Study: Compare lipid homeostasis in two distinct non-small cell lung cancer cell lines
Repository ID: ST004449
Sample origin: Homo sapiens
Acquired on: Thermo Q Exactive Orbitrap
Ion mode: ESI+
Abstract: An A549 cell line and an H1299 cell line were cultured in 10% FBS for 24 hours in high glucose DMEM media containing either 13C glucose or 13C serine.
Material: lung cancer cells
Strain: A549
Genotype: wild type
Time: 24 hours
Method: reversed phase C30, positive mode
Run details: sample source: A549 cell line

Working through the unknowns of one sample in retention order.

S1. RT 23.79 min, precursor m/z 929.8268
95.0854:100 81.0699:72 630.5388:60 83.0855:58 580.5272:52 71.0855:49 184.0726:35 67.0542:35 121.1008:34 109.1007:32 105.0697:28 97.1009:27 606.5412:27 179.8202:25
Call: Fragments with one fitting formula: 121.1008 C9H13+, 109.1007 C8H13+, 105.0697 C8H9+, 97.1009 C7H13+, 95.0854 C7H11+, 83.0855 C6H11+, 81.0699 C6H9+, 71.0855 C5H11+, 67.0542 C5H7+.

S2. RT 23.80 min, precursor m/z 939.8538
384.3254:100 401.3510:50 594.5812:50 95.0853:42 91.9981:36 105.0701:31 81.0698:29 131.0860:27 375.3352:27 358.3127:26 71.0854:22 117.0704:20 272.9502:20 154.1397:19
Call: Fragments with one fitting formula: 131.0860 C10H11+, 117.0704 C9H9+, 105.0701 C8H9+, 95.0853 C7H11+, 81.0698 C6H9+, 71.0854 C5H11+.

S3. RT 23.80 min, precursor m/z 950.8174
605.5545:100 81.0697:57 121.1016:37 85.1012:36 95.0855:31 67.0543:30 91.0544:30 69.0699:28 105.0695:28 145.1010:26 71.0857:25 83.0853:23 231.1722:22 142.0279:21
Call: Tentative composition C61H108NO6+. Class: Glycerolipids. Estimated probability 0.87.
Fragment ions: 67.0543 C5H7+; 69.0699 C5H9+; 71.0857 C5H11+; 81.0697 C6H9+; 83.0853 C6H11+; 85.1012 C6H13+; 91.0544 C7H7+; 95.0855 C7H11+; 105.0695 C8H9+; 121.1016 C9H13+; 145.1010 C11H13+; 605.5545 C42H71NO+•

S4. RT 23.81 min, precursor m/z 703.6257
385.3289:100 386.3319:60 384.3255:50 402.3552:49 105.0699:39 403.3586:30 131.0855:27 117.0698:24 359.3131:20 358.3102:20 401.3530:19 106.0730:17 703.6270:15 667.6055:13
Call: Neutral losses: 2 H2O to 667.6055. Fragments with one fitting formula: 131.0855 C10H11+, 117.0698 C9H9+, 105.0699 C8H9+.

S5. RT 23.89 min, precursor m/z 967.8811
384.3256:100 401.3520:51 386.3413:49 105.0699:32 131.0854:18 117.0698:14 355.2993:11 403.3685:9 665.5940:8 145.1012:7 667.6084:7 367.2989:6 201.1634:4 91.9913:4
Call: Fragments with one fitting formula: 145.1012 C11H13+, 131.0854 C10H11+, 117.0698 C9H9+, 105.0699 C8H9+.

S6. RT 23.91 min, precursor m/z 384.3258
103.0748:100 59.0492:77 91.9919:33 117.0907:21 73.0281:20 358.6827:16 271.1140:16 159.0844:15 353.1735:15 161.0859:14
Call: Fragments with one fitting formula: 73.0281 C3H5O2+, 59.0492 C3H7O+.

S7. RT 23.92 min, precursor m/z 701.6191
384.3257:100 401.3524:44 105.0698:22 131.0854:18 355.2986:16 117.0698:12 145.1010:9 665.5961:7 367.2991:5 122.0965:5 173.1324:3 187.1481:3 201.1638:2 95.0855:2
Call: Tentatively CCCCCCC(O)CCCCCCCCCCC(=O)NCc1cccc(CNC(=O)CCCCCCCCCCC(O)CCCCCC)c1 or a related isomer (C44H80N2O4, [M+H]+). Estimated probability 0.54.
Ranked candidates for C44H80N2O4 [M+H]+: CCCCCCC(O)CCCCCCCCCCC(=O)NCc1cccc(CNC(=O)CCCCCCCCCCC(O)CCCCCC)c1 0.54; not listed 0.46
Fragment ions: 105.0698 C8H9+; 117.0698 C9H9+; 122.0965 C8H12N+; 131.0854 C10H11+; 145.1010 C11H13+; 355.2986 C25H39O+; 367.2991 C26H39O+; 384.3257 C26H42NO+; 401.3524 C26H45N2O+; 665.5961 C44H77N2O2+

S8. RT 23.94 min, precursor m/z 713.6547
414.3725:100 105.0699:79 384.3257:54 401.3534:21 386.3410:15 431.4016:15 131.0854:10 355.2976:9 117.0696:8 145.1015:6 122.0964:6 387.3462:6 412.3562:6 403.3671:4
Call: Tentative formulas, best first: C46H85N2O3+ (score 0.60, explains 91%). The first would be C46H84N2O3 as [M+H]+. Assuming C46H85N2O3+: peaks explained: 431.4016 C28H51N2O+, 414.3725 C28H48NO+, 412.3562 C28H46NO+, 403.3671 C26H47N2O+, 401.3534 C26H45N2O+, 386.3410 C26H44NO+, 384.3257 C26H42NO+, 355.2976 C25H39O+, 145.1015 C11H13+, 131.0854 C10H11+, 122.0964 C8H12N+, 117.0696 C9H9+, 105.0699 C8H9+.

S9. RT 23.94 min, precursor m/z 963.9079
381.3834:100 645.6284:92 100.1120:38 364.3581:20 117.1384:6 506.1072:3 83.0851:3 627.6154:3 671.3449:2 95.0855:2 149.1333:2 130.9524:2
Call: Fragments with one fitting formula: 117.1384 C6H17N2+, 100.1120 C6H14N+.

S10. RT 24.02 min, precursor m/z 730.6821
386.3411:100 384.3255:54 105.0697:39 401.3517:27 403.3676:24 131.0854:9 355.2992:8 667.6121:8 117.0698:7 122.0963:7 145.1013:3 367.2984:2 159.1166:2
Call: Fragments with one fitting formula: 131.0854 C10H11+, 122.0963 C8H12N+, 117.0698 C9H9+, 105.0697 C8H9+. Tentative formulas, best first: C46H88N3O3+ (score 0.34, explains 96%).

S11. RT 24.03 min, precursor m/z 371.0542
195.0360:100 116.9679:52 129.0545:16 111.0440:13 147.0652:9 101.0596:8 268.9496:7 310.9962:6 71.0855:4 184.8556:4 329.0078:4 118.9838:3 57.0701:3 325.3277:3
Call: Reads as metal adduct ion. Estimated probability 0.78.

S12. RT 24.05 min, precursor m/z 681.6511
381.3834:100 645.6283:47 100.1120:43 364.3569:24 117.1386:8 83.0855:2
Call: Tentatively CCCCCCC(O)CCCCCCCCCCC(=O)NCCCCCCNC(=O)CCCCCCCCCCC(O)CCCCCC or a related isomer (C42H84N2O4, [M+H]+). Estimated probability 0.51.
Ranked candidates for C42H84N2O4 [M+H]+: CCCCCCC(O)CCCCCCCCCCC(=O)NCCCCCCNC(=O)CCCCCCCCCCC(O)CCCCCC 0.51; not listed 0.49
Fragment ions: 100.1120 C6H14N+; 117.1386 C6H17N2+; 364.3569 C24H46NO+; 381.3834 C24H49N2O+; 645.6283 C42H81N2O2+

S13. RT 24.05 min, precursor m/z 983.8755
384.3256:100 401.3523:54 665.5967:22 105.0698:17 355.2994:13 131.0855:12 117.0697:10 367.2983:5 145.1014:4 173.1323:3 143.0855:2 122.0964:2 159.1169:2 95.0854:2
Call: Fragments with one fitting formula: 131.0855 C10H11+, 117.0697 C9H9+, 105.0698 C8H9+.

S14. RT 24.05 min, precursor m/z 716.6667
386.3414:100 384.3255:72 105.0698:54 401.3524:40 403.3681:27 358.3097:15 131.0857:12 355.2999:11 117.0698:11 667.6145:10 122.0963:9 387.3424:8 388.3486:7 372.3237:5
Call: Fragments with one fitting formula: 131.0857 C10H11+, 122.0963 C8H12N+, 117.0698 C9H9+, 105.0698 C8H9+. Tentative formulas, best first: C43H91NO4P+ (score 0.16, explains 93%); C45H86N3O3+ (score 0.11, explains 87%).

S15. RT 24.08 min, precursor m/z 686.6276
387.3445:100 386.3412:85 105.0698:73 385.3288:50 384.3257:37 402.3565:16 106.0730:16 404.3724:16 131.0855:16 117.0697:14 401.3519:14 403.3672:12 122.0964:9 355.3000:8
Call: Tentative formulas, best first: C41H84NO6+ (score 0.86, explains 72%). Assuming C41H84NO6+: fragment formulas: 404.3724 C23H50NO4+, 402.3565 C23H48NO4+, 387.3445 C23H47O4+, 385.3288 C23H45O4+, 355.3000 C25H39O+, 131.0855 C10H11+, 122.0964 C8H12N+, 117.0697 C9H9+, 105.0698 C8H9+.
